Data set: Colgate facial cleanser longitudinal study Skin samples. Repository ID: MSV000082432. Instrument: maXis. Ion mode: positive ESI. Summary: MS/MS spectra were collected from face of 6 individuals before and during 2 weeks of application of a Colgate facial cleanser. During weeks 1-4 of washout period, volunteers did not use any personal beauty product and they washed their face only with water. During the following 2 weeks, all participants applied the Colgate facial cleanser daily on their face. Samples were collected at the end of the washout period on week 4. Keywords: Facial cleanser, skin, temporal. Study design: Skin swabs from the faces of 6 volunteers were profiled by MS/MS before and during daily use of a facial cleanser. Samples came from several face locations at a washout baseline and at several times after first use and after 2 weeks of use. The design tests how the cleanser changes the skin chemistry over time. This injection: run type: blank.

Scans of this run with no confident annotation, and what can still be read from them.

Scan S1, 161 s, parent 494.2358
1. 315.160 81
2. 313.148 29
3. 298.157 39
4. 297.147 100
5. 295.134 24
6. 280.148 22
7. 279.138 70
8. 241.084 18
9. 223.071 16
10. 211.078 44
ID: Best ion formula, uncertain: C25H36NO9+. This scan alone may not settle the call. Estimated probability 0.81.
Annotated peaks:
241.084 C15H13O3+
297.147 C19H21O3+ (loss of C6H15NO6)
298.157 C22H20N+ (loss of C3H16O9)
313.148 C12H25O9+ (loss of C13H11N)
315.160 C19H23O4+ (loss of C6H13NO5)

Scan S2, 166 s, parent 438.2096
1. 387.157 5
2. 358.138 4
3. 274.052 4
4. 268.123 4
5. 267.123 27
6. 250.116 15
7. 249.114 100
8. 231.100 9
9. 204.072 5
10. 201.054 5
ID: Tentatively Lyoniresinol, COc1cc(C2c3c(cc(OC)c(O)c3OC)CC(CO)C2CO)cc(OC)c1O or a related isomer (C22H28O8, [M+NH4]+). Estimated probability 0.65.
Possible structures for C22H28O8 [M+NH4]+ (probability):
43% Lyoniresinol, COc1cc(C2c3c(cc(OC)c(O)c3OC)CC(CO)C2CO)cc(OC)c1O
4% COc1cc(C2c3c(cc(OC)c(OC)c3O)CC(CO)C2CO)cc(OC)c1O
53% none of these
Annotated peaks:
201.054 C12H9O3+
231.100 C14H15O3+
249.114 C14H17O4+ (loss of C8H15NO4)
267.123 C14H19O5+ (loss of C8H13NO3)

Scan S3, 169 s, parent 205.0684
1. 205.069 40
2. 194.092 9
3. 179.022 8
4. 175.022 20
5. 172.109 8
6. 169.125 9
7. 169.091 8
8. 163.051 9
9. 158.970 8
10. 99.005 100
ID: Formula candidates: C6H14NaO6+ 0.27.

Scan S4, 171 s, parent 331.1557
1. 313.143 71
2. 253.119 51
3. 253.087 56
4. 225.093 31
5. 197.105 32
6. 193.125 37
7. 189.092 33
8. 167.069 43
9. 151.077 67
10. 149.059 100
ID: The ion is C19H23O5+. This scan alone may not settle the call. Some main peaks are unassigned, so the spectrum may be mixed.

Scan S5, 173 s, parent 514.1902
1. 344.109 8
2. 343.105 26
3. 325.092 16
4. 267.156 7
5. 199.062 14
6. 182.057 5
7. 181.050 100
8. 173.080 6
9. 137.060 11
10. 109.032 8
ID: Ion C23H32NO12+, likely [M+NH4]+ of C23H28O12; structure open. Estimated probability 0.82.
Possible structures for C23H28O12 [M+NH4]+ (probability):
9% COc1cc(C(=O)OCC2OC(OCCc3ccc(O)c(O)c3)C(O)C(O)C2O)cc(OC)c1O
8% COc1cc(CO)ccc1OC1OC(COC(=O)c2cc(OC)c(O)c(OC)c2)C(O)C(O)C1O
5% COc1cc(C(=O)OCC2OC(Oc3ccc(CCO)cc3O)C(O)C(O)C2O)cc(OC)c1O
5% COc1cc(C(=O)OCC2OC(Oc3cc(CCO)ccc3O)C(O)C(O)C2O)cc(OC)c1O
73% none of these
Annotated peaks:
137.060 C8H9O2+
173.080 C8H13O4+
181.050 C9H9O4+
267.156 C15H23O4+
325.092 C15H17O8+ (loss of C8H15NO4)

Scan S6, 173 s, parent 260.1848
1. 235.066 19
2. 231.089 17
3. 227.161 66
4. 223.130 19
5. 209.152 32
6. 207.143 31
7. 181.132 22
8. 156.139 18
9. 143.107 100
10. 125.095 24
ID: Best ion formula, uncertain: C13H26NO4+. Some main peaks are unassigned, so the spectrum may be mixed.

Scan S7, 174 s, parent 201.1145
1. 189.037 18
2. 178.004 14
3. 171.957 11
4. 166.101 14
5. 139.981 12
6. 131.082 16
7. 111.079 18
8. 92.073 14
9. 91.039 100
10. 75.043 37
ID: Not annotated.

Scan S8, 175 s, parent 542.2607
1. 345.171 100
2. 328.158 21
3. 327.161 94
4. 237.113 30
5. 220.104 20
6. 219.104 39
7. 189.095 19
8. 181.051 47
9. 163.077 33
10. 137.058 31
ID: Best ion formula, uncertain: C26H40NO11+. This scan alone may not settle the call. Estimated probability 0.77.
Annotated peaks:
137.058 C8H9O2+
181.051 C9H9O4+
237.113 C13H17O4+
328.158 C12H26NO9+
345.171 C20H25O5+ (loss of C6H15NO6)

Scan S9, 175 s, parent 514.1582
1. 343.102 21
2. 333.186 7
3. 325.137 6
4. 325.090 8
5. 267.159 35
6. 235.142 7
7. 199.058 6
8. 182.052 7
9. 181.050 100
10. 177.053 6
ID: Best ion formula, uncertain: C22H28NO13+. Another ion of the same compound would help confirm this. Estimated probability 0.77.
Annotated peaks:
177.053 C10H9O3+
181.050 C9H9O4+
267.159 C15H23O4+
325.090 C15H17O8+ (loss of C7H11NO5)
343.102 C15H19O9+ (loss of C7H9NO4)

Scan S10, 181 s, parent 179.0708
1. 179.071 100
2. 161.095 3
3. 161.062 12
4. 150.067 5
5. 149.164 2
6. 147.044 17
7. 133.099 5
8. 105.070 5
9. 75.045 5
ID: [M+H]+ of C10H10O3; best candidate, uncertain: Coniferyl aldehyde, COc1cc(C=CC=O)ccc1O. Estimated probability 0.53.
Possible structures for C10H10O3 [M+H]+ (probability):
53% Coniferyl aldehyde, COc1cc(C=CC=O)ccc1O
5% Methyl 4-hydroxycinnamate, COC(=O)C=Cc1ccc(O)cc1
3% 3-(3-hydroxy-4-methoxyphenyl)prop-2-enal, COc1ccc(C=CC=O)cc1O
39% none of these
Annotated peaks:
75.045 C3H7O2+ (loss of C7H4O)
105.070 C8H9+ (loss of C2H2O3)
147.044 C9H7O2+ (loss of CH4O)
179.071 C10H11O3+ (precursor)

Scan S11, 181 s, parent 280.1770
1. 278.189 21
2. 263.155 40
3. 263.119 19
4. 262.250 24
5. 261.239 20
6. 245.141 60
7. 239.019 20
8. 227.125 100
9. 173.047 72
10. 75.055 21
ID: Best ion formula, uncertain: C12H26NO6+. This scan alone may not settle the call. Some main peaks are unassigned, so the spectrum may be mixed.

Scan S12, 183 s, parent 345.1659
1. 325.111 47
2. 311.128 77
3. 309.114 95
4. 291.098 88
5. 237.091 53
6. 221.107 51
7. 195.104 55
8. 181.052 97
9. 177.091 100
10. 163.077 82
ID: Best ion formula, uncertain: C20H25O5+. This scan alone may not settle the call. Some main peaks are unassigned, so the spectrum may be mixed.

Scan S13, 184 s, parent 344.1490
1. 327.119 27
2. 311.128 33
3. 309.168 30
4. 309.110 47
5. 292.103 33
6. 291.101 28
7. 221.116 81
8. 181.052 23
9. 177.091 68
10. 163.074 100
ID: Ion C19H22NO5+, likely [M+H]+ of C19H21NO5; structure open. Estimated probability 0.83.
Annotated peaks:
163.074 C10H11O2+ (loss of C9H11NO3)
177.091 C11H13O2+ (loss of C8H9NO3)
221.116 C13H17O3+ (loss of C6H5NO2)
291.101 C19H15O3+ (loss of 2 H2O + NH3)
309.110 C19H17O4+ (loss of H2O + NH3)

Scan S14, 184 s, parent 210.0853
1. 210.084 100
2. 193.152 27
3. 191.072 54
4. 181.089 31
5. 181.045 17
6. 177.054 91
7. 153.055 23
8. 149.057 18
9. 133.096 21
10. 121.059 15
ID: Low-mass fragments fit 133.096 C5H13N2O2+.

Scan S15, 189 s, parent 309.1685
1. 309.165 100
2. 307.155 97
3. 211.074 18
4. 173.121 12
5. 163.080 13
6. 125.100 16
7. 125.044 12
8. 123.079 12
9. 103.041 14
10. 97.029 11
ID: Best ion formula, uncertain: C15H26NaO5+. This scan alone may not settle the call.

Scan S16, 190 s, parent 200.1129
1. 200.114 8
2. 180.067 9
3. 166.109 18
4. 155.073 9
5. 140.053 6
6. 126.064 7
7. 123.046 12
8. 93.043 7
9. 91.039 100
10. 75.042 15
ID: Ion C6H18NO6+, likely [M+NH4]+ of C6H14O6; structure open. This scan alone may not settle the call. Estimated probability 0.91.
Annotated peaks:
91.039 C3H7O3+ (loss of C3H11NO3)
200.114 C6H18NO6+ (precursor)

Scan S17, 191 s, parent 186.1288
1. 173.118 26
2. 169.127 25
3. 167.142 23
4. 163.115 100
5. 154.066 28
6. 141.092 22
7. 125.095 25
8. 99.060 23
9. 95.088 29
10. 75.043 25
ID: Unassigned.

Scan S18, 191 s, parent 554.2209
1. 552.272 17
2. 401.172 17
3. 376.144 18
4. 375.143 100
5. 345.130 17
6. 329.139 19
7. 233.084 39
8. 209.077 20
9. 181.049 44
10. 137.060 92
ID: Best ion formula, uncertain: C26H36NO12+. Estimated probability 0.84.
Annotated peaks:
137.060 C8H9O2+
181.049 C9H9O4+
329.139 C19H21O5+
375.143 C20H23O7+ (loss of C6H13NO5)

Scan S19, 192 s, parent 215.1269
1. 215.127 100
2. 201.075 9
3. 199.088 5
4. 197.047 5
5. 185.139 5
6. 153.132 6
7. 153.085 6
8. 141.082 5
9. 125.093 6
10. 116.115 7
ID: Best ion formula, uncertain: C11H19O4+. This scan alone may not settle the call.

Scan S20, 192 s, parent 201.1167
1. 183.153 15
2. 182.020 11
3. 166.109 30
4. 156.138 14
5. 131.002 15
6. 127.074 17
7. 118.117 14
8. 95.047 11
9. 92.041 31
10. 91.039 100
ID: Best ion formula, uncertain: C6H18NO6+. The selected precursor is its M+1 isotope peak.

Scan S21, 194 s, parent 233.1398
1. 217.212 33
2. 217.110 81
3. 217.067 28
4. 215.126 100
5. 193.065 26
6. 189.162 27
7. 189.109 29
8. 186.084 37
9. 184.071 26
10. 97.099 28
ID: The ion is C11H21O5+. This scan alone may not settle the call.

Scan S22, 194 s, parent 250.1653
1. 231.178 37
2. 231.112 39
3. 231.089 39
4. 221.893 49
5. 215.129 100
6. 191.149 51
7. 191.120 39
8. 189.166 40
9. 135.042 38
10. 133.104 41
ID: Mass differences fit H2O + NH3 to 215.129.

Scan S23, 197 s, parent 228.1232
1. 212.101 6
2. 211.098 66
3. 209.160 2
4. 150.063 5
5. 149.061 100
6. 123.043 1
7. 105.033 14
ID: Likely 2-(2-Hydroxyethoxy)ethyl benzoate, O=C(OCCOCCO)c1ccccc1 (C11H14O4, [M+NH4]+). Class: Benzene and substituted derivatives. Estimated probability 0.80.
Possible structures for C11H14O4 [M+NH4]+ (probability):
80% 2-(2-Hydroxyethoxy)ethyl benzoate, O=C(OCCOCCO)c1ccccc1
20% none of these
Annotated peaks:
105.033 C7H5O+ benzoyl
149.061 C9H9O2+ (piece *CCOC(=O)c1ccccc1)
211.098 C11H15O4+ (loss of NH3)

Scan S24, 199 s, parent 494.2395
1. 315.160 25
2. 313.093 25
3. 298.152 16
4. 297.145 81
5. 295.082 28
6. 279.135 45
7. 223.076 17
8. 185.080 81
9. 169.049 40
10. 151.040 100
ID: Best ion formula, uncertain: C25H36NO9+. This scan alone may not settle the call. Estimated probability 0.86.
Annotated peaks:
169.049 C8H9O4+
185.080 C9H13O4+
223.076 C15H11O2+
295.082 C14H15O7+ (loss of C11H21NO2)
313.093 C14H17O8+ (loss of C11H19NO)
315.160 C19H23O4+ (loss of C6H13NO5)

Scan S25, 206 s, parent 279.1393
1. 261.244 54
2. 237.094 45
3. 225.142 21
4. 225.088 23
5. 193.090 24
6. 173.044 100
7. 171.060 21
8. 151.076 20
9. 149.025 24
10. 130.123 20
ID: Mass differences fit C3H6 to 237.094. Low-mass fragments fit 130.123 C7H16NO+.

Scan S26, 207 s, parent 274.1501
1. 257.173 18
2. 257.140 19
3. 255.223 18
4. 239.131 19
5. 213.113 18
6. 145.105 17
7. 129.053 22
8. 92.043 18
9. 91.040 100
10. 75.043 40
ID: Low-mass fragments fit 75.043 C3H7O2+.

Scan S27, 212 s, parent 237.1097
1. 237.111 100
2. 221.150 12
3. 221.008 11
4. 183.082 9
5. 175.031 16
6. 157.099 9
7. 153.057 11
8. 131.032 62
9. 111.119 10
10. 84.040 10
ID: No annotation.

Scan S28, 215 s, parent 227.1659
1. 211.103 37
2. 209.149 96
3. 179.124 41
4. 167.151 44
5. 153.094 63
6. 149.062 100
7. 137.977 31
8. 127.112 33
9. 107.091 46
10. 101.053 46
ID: Best ion formula, uncertain: C13H23O3+. This scan alone may not settle the call. Some main peaks are unassigned, so the spectrum may be mixed.

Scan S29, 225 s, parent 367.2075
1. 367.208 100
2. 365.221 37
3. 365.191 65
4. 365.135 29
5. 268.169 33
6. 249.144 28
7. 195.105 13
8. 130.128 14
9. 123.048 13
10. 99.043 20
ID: Best ion formula, uncertain: C18H32NaO6+. This scan alone may not settle the call.

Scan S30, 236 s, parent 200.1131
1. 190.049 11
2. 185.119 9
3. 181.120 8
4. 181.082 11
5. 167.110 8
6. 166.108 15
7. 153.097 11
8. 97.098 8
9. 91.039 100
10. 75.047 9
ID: Ion C6H18NO6+, likely [M+NH4]+ of C6H14O6; structure open. This scan alone may not settle the call. Estimated probability 0.77.
Annotated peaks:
91.039 C3H7O3+ (loss of C3H11NO3)

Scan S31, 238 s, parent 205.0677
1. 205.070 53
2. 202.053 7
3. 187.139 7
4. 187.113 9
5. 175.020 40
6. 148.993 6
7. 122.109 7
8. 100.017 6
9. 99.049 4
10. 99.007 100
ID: Best ion formula, uncertain: C6H14NaO6+. Estimated probability 0.58.
Annotated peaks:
99.007 C4H3O3+ (loss of C2H11NaO3)
175.020 C4H8NaO6+ (loss of C2H6)
205.070 C6H14NaO6+ (precursor)

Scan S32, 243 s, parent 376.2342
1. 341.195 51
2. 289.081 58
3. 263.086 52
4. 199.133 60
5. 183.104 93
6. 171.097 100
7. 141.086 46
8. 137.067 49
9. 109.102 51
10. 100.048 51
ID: Low-mass fragments fit 109.102 C8H13+.

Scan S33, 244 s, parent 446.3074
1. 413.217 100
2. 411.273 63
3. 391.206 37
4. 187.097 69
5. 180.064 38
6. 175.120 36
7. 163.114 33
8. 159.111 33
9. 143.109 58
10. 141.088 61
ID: Mass differences fit H2O + NH3 to 411.273.

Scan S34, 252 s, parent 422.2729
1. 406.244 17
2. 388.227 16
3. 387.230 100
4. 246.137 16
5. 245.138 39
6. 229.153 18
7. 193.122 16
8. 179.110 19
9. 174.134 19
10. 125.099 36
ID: Best ion formula, uncertain: C20H40NO8+. Another ion of the same compound would help confirm this. Some main peaks are unassigned, so the spectrum may be mixed.
